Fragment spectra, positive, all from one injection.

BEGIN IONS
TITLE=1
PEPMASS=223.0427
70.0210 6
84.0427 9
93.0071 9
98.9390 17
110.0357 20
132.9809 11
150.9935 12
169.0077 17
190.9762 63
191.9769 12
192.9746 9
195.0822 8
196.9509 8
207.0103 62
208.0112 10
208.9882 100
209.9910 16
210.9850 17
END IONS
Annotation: Reads as inorganic or metal-containing ion. A better scan would help confirm this. Observed at 4.0 min.

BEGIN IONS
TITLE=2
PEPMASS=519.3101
70.0215 4
84.0414 5
86.0577 5
110.0367 7
115.0529 4
120.0475 13
129.0701 15
175.0951 5
183.1247 5
188.0435 4
195.0651 11 C10H11O4+
231.1004 4
445.2715 100
446.2756 29
447.2863 36 C28H40NaO3+
448.2974 5
517.2946 96
519.3092 39 precursor
END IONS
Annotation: C31H44NaO5+; most likely C31H44O5 as [M+Na]+. No structure assigned. Observed at 4.0 min.

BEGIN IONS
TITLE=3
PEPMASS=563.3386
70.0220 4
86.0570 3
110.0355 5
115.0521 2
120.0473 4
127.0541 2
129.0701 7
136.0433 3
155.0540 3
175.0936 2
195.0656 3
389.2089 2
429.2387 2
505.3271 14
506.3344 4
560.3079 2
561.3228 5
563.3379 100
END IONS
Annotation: Low-mass fragments fit 127.0541 C10H7+. Observed at 4.1 min.

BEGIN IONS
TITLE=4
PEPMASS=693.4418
129.0698 1
133.0549 1
177.0845 1
343.1246 1
621.4176 18 C30H62NaO11+
622.4214 6
623.4258 1
668.4034 1
691.3439 1
691.4312 1
693.4409 100 precursor
END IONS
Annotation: Likely CCCCCCCCCCOCCOCCOCCOCCOCCOCCOCCOCCOCCOCCOCCC(=O)O or a close isomer (C33H66O13, [M+Na]+). Observed at 4.6 min.

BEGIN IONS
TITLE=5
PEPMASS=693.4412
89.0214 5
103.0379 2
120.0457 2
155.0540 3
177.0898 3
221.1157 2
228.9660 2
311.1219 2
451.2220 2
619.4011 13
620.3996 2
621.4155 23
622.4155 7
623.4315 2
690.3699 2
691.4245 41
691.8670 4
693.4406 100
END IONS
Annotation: Tentative composition C33H66NaO13+. Observed at 4.6 min.

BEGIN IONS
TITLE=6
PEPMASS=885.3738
91.0160 12
119.0521 100
377.0447 15
455.0956 17 C23H19O10+
495.1282 15
571.1626 15
649.2120 39 C31H37O15+
650.2134 12
689.2467 55 C27H45O20+
690.2489 19
729.2745 12
767.2912 76 C40H47O15+
768.2968 40 C40H48O15+•
769.2994 10
807.3245 55 C36H55O20+
808.3257 20
882.0919 9
885.3726 98 precursor
END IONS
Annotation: Tentative composition C42H61O20+. This ion alone may not settle the call. Observed at 6.6 min.

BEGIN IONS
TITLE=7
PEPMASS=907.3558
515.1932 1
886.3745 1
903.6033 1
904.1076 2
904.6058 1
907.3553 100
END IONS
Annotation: Tentative composition C42H60NaO20+. A better scan would help confirm this. Observed at 6.6 min.

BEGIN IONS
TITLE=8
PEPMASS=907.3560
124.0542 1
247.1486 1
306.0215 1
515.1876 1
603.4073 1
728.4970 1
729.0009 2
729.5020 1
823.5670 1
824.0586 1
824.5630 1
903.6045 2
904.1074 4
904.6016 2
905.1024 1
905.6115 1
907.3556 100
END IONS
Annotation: Tentative composition C42H60NaO20+. A better scan would help confirm this. Observed at 6.6 min.

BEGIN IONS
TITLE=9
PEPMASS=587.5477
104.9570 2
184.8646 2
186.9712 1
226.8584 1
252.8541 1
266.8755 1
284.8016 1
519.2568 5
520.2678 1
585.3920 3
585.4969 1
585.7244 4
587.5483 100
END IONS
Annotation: Reads as inorganic or metal-containing ion. A better scan would help confirm this. Observed at 7.1 min.

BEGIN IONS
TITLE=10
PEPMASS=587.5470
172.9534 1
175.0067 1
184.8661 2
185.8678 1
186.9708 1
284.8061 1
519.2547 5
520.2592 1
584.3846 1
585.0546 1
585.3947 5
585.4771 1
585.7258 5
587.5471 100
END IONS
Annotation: Reads as inorganic or metal-containing ion. A better scan would help confirm this. Observed at 7.2 min.

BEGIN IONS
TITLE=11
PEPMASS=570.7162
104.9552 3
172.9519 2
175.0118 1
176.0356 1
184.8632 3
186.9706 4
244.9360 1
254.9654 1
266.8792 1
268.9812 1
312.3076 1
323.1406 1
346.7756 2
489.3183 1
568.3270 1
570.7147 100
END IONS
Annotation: Reads as inorganic or metal-containing ion. Observed at 7.2 min.

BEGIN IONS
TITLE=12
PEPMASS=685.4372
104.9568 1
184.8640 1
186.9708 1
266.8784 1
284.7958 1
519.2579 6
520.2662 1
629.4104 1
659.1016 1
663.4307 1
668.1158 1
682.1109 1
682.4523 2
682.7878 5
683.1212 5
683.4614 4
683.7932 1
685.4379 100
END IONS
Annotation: Tentative composition C42H63NaO4P+. This ion alone may not settle the call. Observed at 7.2 min.

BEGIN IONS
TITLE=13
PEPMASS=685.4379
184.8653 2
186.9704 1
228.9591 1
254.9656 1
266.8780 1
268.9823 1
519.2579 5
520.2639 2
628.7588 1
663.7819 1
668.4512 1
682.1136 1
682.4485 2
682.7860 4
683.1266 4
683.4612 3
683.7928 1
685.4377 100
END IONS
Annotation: Tentative composition C42H63NaO4P+. This ion alone may not settle the call. Observed at 7.2 min.

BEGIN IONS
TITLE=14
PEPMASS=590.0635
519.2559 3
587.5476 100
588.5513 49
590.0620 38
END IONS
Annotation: Reads as inorganic or metal-containing ion. Observed at 7.4 min.

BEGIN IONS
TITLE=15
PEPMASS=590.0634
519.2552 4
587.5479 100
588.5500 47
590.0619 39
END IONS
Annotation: Reads as inorganic or metal-containing ion. Observed at 7.4 min.

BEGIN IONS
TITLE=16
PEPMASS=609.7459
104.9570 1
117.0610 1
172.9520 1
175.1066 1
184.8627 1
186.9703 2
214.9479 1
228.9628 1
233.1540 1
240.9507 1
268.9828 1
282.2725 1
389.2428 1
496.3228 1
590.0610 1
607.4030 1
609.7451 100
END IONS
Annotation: Reads as inorganic or metal-containing ion. A better scan would help confirm this. Observed at 7.5 min.

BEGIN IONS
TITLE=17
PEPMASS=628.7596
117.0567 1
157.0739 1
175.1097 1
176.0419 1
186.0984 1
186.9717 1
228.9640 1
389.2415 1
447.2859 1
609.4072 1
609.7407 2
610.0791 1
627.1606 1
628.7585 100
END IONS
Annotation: Reads as inorganic or metal-containing ion. A better scan would help confirm this. Observed at 7.7 min.

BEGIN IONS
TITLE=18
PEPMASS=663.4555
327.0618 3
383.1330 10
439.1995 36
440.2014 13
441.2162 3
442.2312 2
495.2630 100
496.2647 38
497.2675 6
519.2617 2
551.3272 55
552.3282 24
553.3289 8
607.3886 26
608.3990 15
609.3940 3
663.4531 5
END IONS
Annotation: Tentative composition C42H64O4P+. This spectrum alone may not be enough to confirm it. Observed at 8.4 min.

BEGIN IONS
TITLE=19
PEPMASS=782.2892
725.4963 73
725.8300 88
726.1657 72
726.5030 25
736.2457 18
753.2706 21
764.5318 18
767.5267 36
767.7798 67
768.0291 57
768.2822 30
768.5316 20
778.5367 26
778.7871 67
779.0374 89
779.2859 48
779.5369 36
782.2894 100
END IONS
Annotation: Neutral losses: C2H6O to 736.2457. Observed at 9.1 min.

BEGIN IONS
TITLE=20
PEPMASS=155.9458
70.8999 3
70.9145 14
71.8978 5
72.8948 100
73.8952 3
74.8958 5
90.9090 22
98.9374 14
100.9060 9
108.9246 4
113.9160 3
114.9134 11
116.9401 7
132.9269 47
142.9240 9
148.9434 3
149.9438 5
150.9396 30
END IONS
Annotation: Reads as inorganic or metal-containing ion. Observed at 9.5 min.

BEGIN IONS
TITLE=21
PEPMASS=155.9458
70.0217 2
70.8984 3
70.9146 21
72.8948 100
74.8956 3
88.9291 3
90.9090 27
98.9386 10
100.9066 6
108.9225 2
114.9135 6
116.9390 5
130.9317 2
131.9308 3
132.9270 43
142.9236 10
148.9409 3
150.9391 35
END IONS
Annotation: Reads as inorganic or metal-containing ion. Observed at 9.5 min.

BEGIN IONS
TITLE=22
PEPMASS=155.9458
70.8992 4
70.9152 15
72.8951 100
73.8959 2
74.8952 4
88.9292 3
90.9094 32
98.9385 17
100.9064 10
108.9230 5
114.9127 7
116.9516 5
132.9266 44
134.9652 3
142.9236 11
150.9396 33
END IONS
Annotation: Reads as inorganic or metal-containing ion. Observed at 9.5 min.

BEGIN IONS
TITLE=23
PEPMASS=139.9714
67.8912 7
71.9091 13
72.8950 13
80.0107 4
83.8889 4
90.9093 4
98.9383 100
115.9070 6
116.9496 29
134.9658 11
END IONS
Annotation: Reads as inorganic or metal-containing ion. Observed at 9.6 min.

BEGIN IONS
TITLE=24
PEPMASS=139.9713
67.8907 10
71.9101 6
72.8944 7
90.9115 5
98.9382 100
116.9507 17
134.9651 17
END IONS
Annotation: Reads as inorganic or metal-containing ion. Observed at 9.6 min.

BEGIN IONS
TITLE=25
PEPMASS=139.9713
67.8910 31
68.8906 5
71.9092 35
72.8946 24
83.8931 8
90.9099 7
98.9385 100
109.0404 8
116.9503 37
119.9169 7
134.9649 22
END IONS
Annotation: Reads as inorganic or metal-containing ion. Observed at 9.7 min.

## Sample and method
Acquired on: impact HD
Sample: time: 96 h; material: bacterial culture extract; medium: Nutrient Broth; run type: medium control
Study: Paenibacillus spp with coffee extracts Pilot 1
Keywords: Paenibacillus, Coffee
